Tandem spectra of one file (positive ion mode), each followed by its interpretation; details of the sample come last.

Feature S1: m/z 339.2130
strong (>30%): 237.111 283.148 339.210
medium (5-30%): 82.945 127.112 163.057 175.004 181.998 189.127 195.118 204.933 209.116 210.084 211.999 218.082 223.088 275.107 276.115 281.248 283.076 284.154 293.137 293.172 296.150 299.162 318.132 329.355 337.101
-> Mass differences fit C2H6O to 293.172, C4H8 to 283.148. RT = 7.3 min

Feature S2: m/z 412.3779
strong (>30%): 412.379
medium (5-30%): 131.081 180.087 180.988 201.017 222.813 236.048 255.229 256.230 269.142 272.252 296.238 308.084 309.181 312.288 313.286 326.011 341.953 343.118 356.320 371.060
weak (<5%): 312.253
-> Tentative composition C25H50NO3+. RT = 7.5 min

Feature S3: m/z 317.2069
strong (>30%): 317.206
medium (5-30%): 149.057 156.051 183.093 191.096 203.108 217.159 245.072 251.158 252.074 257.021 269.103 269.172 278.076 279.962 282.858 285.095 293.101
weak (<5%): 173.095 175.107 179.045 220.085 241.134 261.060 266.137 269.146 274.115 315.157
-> The ion is C18H30NaO3+. This ion alone may not settle the call. RT = 7.5 min

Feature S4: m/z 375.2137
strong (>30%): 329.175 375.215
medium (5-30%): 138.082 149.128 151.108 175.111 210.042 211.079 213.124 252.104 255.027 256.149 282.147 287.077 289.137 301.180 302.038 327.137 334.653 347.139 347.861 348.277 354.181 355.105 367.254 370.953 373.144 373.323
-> Unknown. RT = 7.6 min

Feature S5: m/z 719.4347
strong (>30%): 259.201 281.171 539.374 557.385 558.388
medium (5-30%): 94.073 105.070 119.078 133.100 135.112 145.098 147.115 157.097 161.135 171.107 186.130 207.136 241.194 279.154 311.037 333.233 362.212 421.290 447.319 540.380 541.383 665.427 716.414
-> Mass differences fit C6H12O6 to 539.374. RT = 7.8 min

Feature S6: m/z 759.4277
strong (>30%): 759.426 [C40H64NaO12+ precursor]
medium (5-30%): 465.208 535.288
weak (<5%): 135.116 [C10H15+] 145.105 174.061 186.055 241.062 242.200 247.130 [C13H20NaO3+] 263.095 274.189 282.180 302.090 317.206 [C18H30NaO3+] 334.247 373.198 388.702 417.030 432.078 465.171 467.213 478.385 495.208 558.377 597.370 [C34H54NaO7+ (loss of C6H10O5)] 661.349 [C34H54NaO11+ (loss of C6H10O)] 673.708
-> Tentative composition C40H64NaO12+. (p = 0.56). RT = 7.8 min

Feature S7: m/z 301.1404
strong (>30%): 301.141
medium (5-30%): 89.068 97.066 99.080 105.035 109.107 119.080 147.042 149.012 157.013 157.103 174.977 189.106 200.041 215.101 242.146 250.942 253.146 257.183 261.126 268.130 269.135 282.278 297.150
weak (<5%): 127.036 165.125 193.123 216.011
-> Tentative composition C16H22NaO4+. A better scan would help confirm this. RT = 7.8 min

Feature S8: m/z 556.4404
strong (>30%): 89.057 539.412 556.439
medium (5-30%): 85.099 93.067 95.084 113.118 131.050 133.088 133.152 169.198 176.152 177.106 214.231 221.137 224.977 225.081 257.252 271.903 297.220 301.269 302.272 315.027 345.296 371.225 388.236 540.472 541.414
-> Tentative composition C28H62NO9+. A better scan would help confirm this. RT = 8.4 min

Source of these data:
Organism: Citrus sinensis
Acquired on: maXis 4G
Sample: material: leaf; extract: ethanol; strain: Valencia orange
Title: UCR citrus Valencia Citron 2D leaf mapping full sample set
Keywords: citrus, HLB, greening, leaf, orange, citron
